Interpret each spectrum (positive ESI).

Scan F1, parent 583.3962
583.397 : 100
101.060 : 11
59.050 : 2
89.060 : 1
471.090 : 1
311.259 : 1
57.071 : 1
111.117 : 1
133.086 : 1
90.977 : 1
Ranked ion formulas (unconfirmed): C29H60O9P+ (71% of fragment height); C34H56NaO6+ (71% of fragment height); C31H60KO7+ (71% of fragment height). If right, neutral C29H59O9P, [M+H]+. Assuming C29H60O9P+: assigned ions: 311.259 C19H35O3+, 133.086 C6H13O3+, 111.117 C8H15+, 101.060 C5H9O2+, 89.060 C4H9O2+, 59.050 C3H7O+, 57.071 C4H9+. It comes off at 2838 s.

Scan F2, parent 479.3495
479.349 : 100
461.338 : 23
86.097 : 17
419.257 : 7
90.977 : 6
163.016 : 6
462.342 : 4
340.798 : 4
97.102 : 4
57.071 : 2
Low-mass fragments fit 97.102 C7H13+, 86.097 C5H12N+, 57.071 C4H9+. Ranked ion formulas (unconfirmed): C27H47N2O5+ (53% of fragment height). It comes off at 2841 s.

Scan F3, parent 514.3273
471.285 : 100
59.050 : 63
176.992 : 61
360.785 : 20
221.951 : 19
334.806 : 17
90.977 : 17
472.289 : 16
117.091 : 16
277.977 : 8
Tentatively the lipid LPE O-20:2 (C25H50NO6P, [M+Na]+). Estimated probability 0.68. It comes off at 2847 s.
Peak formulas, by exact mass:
- m/z 59.050 C3H7O+
- m/z 117.091 C6H13O2+
- m/z 176.992 C3H7NaO5P+
- m/z 471.285 C23H45NaO6P+ loss of C2H5N

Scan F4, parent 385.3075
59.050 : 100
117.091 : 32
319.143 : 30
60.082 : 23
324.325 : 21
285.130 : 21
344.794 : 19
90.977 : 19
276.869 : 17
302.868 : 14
Low-mass fragments fit 117.091 C6H13O2+, 60.082 C3H10N+, 59.050 C3H7O+. Ranked ion formulas (unconfirmed): C21H41N2O4+ (39% of fragment height). It comes off at 2849 s.

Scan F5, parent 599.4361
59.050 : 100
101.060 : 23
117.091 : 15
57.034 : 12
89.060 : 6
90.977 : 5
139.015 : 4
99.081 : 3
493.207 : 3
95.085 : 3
[M+H]+ of C30H62O11; a weak lead is CC(O)COC(C)COC(C)COC(C)COC(C)COCC(C)OCC(C)OCC(C)OCC(C)OCC(C)O or something close to it. Class: Organooxygen compounds. Estimated probability 0.52. It comes off at 2853 s.
Peak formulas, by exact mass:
- m/z 57.034 C3H5O+
- m/z 59.050 C3H7O+
- m/z 89.060 C4H9O2+
- m/z 101.060 C5H9O2+
- m/z 117.091 C6H13O2+
Structure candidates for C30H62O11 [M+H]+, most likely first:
- 0.30 PPG (10), CC(O)COC(C)COC(C)COC(C)COC(C)COC(C)COC(C)COC(C)COC(C)COC(C)CO
- 0.13 CC(O)COC(C)COC(C)COC(C)COC(C)COCC(C)OCC(C)OCC(C)OCC(C)OCC(C)O
- 0.57 other

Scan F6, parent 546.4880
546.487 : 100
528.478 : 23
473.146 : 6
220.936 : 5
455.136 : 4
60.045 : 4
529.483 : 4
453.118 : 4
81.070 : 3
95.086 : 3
Tentative composition C35H64NO3+. This scan alone may not settle the call. It comes off at 2853 s.

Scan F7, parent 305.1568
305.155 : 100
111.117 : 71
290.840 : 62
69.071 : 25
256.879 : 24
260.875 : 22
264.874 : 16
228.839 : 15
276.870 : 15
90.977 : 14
Low-mass fragments fit 111.117 C8H15+, 69.071 C5H9+. It comes off at 2853 s.

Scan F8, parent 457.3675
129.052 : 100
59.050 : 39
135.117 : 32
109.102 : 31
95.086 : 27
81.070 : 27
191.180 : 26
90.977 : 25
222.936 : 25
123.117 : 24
Likely formula C30H48O3 ([M+H]+, ion C30H49O3+). Class: Prenol lipids. Estimated probability 0.96. It comes off at 2862 s.
Peak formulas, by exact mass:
- m/z 59.050 C3H7O+
- m/z 81.070 C6H9+
- m/z 95.086 C7H11+
- m/z 109.102 C8H13+
- m/z 123.117 C9H15+
- m/z 135.117 C10H15+
- m/z 191.180 C14H23+
Structure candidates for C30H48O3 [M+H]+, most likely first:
- 0.12 Oleanolic acid, CC1(C)CCC2(C(=O)O)CCC3(C)C(=CCC4C5(C)CCC(O)C(C)(C)C5CCC43C)C2C1
- 0.06 Dulcioic acid, CC1C(C(=O)O)CCC2(C)CCC3(C)C(=CCC4C5(C)CCC(O)C(C)(C)C5CCC43C)C12
- 0.06 Oleanolic Acid (Caryophyllin), CC1(C)CC(C(=O)O)C2CCC3(C)C(=CCC4C5(C)CCC(O)C(C)(C)C5CCC43C)C2C1
- 0.05 Katonic acid, CC1(C(=O)O)CCC2(C)CCC3(C)C(=CCC4C5(C)CCC(O)C(C)(C)C5CCC43C)C2C1
- 0.05 Ursolic acid (Malol), CC1CC(C(=O)O)C2CCC3(C)C(=CCC4C5(C)CCC(O)C(C)(C)C5CCC43C)C2C1C
- 0.66 other

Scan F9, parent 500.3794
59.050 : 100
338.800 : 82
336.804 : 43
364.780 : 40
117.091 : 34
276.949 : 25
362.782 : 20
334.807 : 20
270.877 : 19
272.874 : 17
Composition C24H54NO9+; not identified further. This ion alone may not settle the call. Some main peaks are unassigned, so the spectrum may be mixed. It comes off at 2873 s.

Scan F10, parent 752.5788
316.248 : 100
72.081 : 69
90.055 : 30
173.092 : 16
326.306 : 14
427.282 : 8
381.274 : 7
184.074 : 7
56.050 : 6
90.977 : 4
Low-mass fragments fit 90.055 C3H8NO2+, 72.081 C4H10N+, 56.050 C3H6N+. It comes off at 2873 s.

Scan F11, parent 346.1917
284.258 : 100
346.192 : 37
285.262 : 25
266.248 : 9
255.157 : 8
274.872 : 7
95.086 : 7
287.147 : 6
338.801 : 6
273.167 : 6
Low-mass fragments fit 95.086 C7H11+. It comes off at 2876 s.

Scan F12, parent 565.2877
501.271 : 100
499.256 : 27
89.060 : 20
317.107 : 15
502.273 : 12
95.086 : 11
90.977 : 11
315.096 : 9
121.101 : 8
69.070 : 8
Low-mass fragments fit 121.101 C9H13+, 95.086 C7H11+, 89.060 C4H9O2+, 69.070 C5H9+. Often a marker: 89.060 (polyethylene glycol unit); isomers are possible. It comes off at 2877 s.

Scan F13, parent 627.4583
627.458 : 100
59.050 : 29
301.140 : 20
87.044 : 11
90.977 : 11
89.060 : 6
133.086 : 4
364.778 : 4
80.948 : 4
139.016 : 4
Low-mass fragments fit 89.060 C4H9O2+, 87.044 C4H7O2+, 59.050 C3H7O+. Often a marker: 89.060 (polyethylene glycol unit); isomers are possible. It comes off at 2877 s.

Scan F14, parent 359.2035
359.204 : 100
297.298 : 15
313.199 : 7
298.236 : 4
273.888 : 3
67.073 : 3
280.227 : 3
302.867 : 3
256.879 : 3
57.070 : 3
Tentative composition C16H32NaO7+. This spectrum alone may not be enough to confirm it. It comes off at 2881 s.

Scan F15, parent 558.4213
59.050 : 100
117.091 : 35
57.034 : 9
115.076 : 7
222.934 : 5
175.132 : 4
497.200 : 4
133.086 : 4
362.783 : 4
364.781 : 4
[M+NH4]+ of C27H56O10; best candidate, uncertain: PPG (9), CC(O)COC(C)COC(C)COC(C)COC(C)COC(C)COC(C)COC(C)COC(C)CO. Class: Organooxygen compounds. Estimated probability 0.57. It comes off at 2884 s.
Peak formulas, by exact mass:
- m/z 57.034 C3H5O+
- m/z 59.050 C3H7O+
- m/z 115.076 C6H11O2+
- m/z 117.091 C6H13O2+
- m/z 175.132 C9H19O3+
Structure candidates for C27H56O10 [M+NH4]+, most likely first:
- 0.57 PPG (9), CC(O)COC(C)COC(C)COC(C)COC(C)COC(C)COC(C)COC(C)COC(C)CO
- 0.43 other

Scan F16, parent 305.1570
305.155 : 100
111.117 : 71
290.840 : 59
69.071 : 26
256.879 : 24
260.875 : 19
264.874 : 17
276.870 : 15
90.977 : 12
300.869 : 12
Low-mass fragments fit 111.117 C8H15+, 69.071 C5H9+. It comes off at 2888 s.

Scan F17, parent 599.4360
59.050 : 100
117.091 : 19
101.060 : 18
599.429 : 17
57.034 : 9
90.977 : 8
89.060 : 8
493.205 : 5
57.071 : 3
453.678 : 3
[M+H]+ of C30H62O11; a weak lead is CC(O)COC(C)COC(C)COC(C)COC(C)COCC(C)OCC(C)OCC(C)OCC(C)OCC(C)O or something close to it. Class: Organooxygen compounds. Estimated probability 0.52. It comes off at 2888 s.
Peak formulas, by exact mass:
- m/z 57.034 C3H5O+
- m/z 59.050 C3H7O+
- m/z 89.060 C4H9O2+
- m/z 101.060 C5H9O2+
- m/z 117.091 C6H13O2+
Structure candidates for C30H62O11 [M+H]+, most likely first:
- 0.30 PPG (10), CC(O)COC(C)COC(C)COC(C)COC(C)COC(C)COC(C)COC(C)COC(C)COC(C)CO
- 0.13 CC(O)COC(C)COC(C)COC(C)COC(C)COCC(C)OCC(C)OCC(C)OCC(C)OCC(C)O
- 0.57 other

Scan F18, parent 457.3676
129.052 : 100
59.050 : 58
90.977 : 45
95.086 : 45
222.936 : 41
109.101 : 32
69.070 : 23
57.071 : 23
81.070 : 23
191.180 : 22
Likely formula C30H48O3 ([M+H]+, ion C30H49O3+). Estimated probability 0.93. It comes off at 2899 s.
Peak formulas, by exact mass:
- m/z 57.071 C4H9+
- m/z 59.050 C3H7O+
- m/z 69.070 C5H9+
- m/z 81.070 C6H9+
- m/z 95.086 C7H11+
- m/z 109.101 C8H13+
- m/z 191.180 C14H23+
Structure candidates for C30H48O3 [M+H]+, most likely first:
- 0.12 Oleanolic acid, CC1(C)CCC2(C(=O)O)CCC3(C)C(=CCC4C5(C)CCC(O)C(C)(C)C5CCC43C)C2C1
- 0.06 Dulcioic acid, CC1C(C(=O)O)CCC2(C)CCC3(C)C(=CCC4C5(C)CCC(O)C(C)(C)C5CCC43C)C12
- 0.06 Oleanolic Acid (Caryophyllin), CC1(C)CC(C(=O)O)C2CCC3(C)C(=CCC4C5(C)CCC(O)C(C)(C)C5CCC43C)C2C1
- 0.05 Katonic acid, CC1(C(=O)O)CCC2(C)CCC3(C)C(=CCC4C5(C)CCC(O)C(C)(C)C5CCC43C)C2C1
- 0.05 Ursolic acid (Malol), CC1CC(C(=O)O)C2CCC3(C)C(=CCC4C5(C)CCC(O)C(C)(C)C5CCC43C)C2C1C
- 0.66 other

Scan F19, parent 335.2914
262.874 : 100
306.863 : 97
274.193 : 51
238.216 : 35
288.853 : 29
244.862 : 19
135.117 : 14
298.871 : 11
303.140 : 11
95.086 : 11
Low-mass fragments fit 135.117 C10H15+, 95.086 C7H11+. It comes off at 2908 s.

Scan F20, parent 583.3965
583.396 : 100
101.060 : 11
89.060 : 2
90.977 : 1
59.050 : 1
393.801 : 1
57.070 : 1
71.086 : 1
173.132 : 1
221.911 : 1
Low-mass fragments fit 173.132 C13H17+, 101.060 C5H9O2+, 89.060 C4H9O2+, 71.086 C5H11+, 59.050 C3H7O+, 57.070 C4H9+. Ranked ion formulas (unconfirmed): C34H56NaO6+ (67% of fragment height). It comes off at 2910 s.

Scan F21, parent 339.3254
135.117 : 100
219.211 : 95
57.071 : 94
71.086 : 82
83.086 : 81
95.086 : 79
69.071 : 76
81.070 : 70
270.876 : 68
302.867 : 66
[M+H-H2O]+ of C22H44O3; a weak lead is 8-hydroxydocosanoic acid, CCCCCCCCCCCCCCC(O)CCCCCCC(=O)O or something close to it. Estimated probability 0.51. It comes off at 2911 s.
Peak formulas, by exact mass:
- m/z 57.071 C4H9+
- m/z 69.071 C5H9+
- m/z 71.086 C5H11+
- m/z 81.070 C6H9+
- m/z 83.086 C6H11+
- m/z 95.086 C7H11+
- m/z 135.117 C10H15+

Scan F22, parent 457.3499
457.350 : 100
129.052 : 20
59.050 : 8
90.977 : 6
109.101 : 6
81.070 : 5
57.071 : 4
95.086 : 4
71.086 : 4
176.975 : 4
Low-mass fragments fit 109.101 C8H13+, 95.086 C7H11+, 81.070 C6H9+, 71.086 C5H11+, 59.050 C3H7O+, 57.071 C4H9+. It comes off at 2912 s.

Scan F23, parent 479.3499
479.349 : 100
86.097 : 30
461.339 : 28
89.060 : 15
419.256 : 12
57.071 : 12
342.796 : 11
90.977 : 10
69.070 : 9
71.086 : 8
Low-mass fragments fit 89.060 C4H9O2+, 86.097 C5H12N+, 71.086 C5H11+, 69.070 C5H9+, 57.071 C4H9+. Often a marker: 89.060 (polyethylene glycol unit); isomers are possible. It comes off at 2914 s.

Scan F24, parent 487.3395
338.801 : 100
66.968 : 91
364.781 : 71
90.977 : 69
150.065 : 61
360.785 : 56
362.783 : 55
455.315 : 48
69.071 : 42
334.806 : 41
Neutral losses: CH4O to 455.315. Low-mass fragments fit 69.071 C5H9+. It comes off at 2916 s.

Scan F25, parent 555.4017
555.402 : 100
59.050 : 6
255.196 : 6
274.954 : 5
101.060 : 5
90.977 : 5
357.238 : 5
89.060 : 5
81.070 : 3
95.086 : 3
Tentative composition C33H56NaO5+. Estimated probability 0.69. It comes off at 2917 s.
Peak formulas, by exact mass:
- m/z 59.050 C3H7O+
- m/z 81.070 C6H9+
- m/z 95.086 C7H11+
- m/z 101.060 C5H9O2+
- m/z 255.196 C15H27O3+
- m/z 555.402 C33H56NaO5+ precursor

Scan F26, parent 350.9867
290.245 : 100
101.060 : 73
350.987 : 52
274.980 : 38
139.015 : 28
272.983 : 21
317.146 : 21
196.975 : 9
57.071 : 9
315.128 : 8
Tentative composition C9H18Cl3NaO4P+. The selected precursor is its M+2 isotope peak. It comes off at 2917 s.

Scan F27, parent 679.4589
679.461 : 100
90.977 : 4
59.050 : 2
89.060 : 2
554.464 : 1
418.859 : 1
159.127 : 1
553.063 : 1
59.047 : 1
Composition C33H68NaO12+; not identified further. This ion alone may not settle the call. It comes off at 2922 s.

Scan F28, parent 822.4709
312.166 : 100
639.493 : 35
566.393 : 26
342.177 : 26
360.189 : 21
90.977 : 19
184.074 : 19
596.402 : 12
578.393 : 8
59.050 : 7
Low-mass fragments fit 59.050 C3H7O+. It comes off at 2922 s.

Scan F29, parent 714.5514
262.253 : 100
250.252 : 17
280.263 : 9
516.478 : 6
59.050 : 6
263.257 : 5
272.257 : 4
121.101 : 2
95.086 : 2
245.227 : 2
Probably HexCer 34:2;O3, C40H75NO9, as [M+H]+. Estimated probability 0.73. It comes off at 2925 s.
Peak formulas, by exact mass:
- m/z 59.050 C3H7O+
- m/z 262.253 C18H32N+
- m/z 280.263 C18H34NO+
- m/z 516.478 C34H62NO2+

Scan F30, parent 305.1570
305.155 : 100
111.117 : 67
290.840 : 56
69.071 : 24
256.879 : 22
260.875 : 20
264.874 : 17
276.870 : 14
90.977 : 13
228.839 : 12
Low-mass fragments fit 111.117 C8H15+, 69.071 C5H9+. It comes off at 2930 s.

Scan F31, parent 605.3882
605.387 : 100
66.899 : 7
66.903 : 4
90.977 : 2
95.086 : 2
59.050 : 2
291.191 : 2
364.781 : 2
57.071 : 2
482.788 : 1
Low-mass fragments fit 95.086 C7H11+, 59.050 C3H7O+, 57.071 C4H9+. It comes off at 2930 s.

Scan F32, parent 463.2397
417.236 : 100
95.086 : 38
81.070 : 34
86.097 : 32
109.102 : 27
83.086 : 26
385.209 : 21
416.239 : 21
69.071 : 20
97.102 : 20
Neutral losses: CH2O2 to 417.236. Low-mass fragments fit 109.102 C8H13+, 97.102 C7H13+, 95.086 C7H11+, 86.097 C5H12N+, 83.086 C6H11+, 81.070 C6H9+, 69.071 C5H9+. Ranked ion formulas (unconfirmed): C19H35N4O9+ (88% of fragment height). It comes off at 2933 s.

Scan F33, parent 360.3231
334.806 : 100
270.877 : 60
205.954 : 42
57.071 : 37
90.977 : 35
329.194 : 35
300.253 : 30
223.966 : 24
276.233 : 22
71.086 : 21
Composition C22H43NNaO+; not identified further. This ion alone may not settle the call. Some main peaks are unassigned, so the spectrum may be mixed. It comes off at 2937 s.

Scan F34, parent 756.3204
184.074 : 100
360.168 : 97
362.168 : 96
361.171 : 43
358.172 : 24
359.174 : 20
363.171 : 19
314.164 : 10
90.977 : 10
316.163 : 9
No annotation. It comes off at 2938 s.

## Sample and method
Species: Bathymodiolus azoricus
Instrument: Q Exactive
Preparation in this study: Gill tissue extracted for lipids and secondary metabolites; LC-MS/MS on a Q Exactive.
Run details: material: gill tissue
Data set: Bathymodiolus comp
